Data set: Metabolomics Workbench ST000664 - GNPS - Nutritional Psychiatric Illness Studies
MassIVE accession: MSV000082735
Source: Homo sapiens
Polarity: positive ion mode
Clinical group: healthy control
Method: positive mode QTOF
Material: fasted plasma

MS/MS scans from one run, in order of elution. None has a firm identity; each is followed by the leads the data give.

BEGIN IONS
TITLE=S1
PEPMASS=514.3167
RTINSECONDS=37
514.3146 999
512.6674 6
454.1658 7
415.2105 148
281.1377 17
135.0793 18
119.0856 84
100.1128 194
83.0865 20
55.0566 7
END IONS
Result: By mass alone: 119.0856 C9H11+, 100.1128 C6H14N+, 83.0865 C6H11+. Ranked ion formulas (unconfirmed): C30H44NO6+ (86% of fragment height).

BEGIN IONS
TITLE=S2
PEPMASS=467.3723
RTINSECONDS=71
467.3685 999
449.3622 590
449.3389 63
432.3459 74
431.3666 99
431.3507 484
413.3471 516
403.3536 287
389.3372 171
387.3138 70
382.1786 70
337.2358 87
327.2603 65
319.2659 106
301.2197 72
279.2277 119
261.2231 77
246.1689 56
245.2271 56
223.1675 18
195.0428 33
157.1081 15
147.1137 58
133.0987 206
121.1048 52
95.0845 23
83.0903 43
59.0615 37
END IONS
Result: Neutral losses: H2O to 449.3622, 2 H2O to 431.3507. By mass alone: 59.0615 C2H7N2+. Ranked ion formulas (unconfirmed): C24H47N6O3+ (75% of fragment height).

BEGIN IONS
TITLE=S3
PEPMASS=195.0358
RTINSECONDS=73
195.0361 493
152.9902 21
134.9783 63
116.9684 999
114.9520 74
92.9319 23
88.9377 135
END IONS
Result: Reads as inorganic or metal-containing ion. (p = 0.80)

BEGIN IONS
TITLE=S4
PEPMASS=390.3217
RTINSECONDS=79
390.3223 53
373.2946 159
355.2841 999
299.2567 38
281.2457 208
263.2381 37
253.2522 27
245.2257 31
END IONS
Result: C21H44NO5+; most likely C21H40O5 as [M+NH4]+. No structure assigned. Likely class: Glycerolipids. (p = 0.99).
Peak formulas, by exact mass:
- 390.3223 = precursor
- 373.2946 = C21H41O5+ (NH3 lost)
- 355.2841 = C21H39O4+ (H2O + NH3 lost)
- 281.2457 = C18H33O2+

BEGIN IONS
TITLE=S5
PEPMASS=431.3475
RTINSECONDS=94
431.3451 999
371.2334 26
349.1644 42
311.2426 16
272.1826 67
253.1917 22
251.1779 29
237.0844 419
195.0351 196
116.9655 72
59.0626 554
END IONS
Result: Ion formula C23H47N2O5+; adduct and structure open. This ion alone may not settle the call. Some main peaks are unassigned, so the spectrum may be mixed.

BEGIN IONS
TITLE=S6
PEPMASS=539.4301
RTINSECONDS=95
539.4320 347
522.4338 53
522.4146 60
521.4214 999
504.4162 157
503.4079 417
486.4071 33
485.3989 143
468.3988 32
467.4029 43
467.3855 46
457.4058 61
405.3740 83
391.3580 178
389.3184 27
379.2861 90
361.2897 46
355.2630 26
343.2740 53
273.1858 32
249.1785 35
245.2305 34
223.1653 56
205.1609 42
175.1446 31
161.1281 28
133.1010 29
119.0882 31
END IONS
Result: C32H59O6+; most likely C32H58O6 as [M+H]+. No structure assigned. (p = 0.70).
Peak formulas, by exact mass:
- 539.4320 = precursor
- 521.4214 = C32H57O5+ (H2O lost)
- 504.4162 = C32H56O4+•
- 503.4079 = C32H55O4+ (2 H2O lost)
- 485.3989 = C32H53O3+ (3 H2O lost)
- 467.3855 = C32H51O2+ (H8O4 lost)
- 457.4058 = C31H53O2+ (CH6O4 lost)
- 405.3740 = C27H49O2+
- 391.3580 = C26H47O2+
- 379.2861 = C23H39O4+
Candidates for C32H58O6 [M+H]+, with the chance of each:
- 13,20-dioxodotriacontanedioic acid, O=C(O)CCCCCCCCCCCC(=O)CCCCCCC(=O)CCCCCCCCCCCC(=O)O 11%
- other 89%

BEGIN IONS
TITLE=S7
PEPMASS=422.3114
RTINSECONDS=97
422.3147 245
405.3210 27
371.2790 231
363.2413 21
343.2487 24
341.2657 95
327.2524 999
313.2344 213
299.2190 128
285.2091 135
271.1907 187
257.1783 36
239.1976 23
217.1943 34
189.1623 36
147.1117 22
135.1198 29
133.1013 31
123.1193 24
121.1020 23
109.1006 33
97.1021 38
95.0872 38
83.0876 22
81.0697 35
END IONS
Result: No confident match or formula.

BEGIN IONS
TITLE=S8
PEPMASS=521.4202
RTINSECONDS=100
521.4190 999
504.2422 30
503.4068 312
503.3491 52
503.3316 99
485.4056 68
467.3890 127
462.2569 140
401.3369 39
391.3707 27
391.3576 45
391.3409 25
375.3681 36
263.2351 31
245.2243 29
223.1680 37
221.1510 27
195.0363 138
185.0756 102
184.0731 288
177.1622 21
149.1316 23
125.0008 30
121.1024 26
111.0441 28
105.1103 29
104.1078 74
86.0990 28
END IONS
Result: Neutral losses: 3 H2O to 467.3890. By mass alone: 121.1024 C9H13+, 104.1078 C5H14NO+. Often a marker: 104.1078 (choline); isomers are possible.
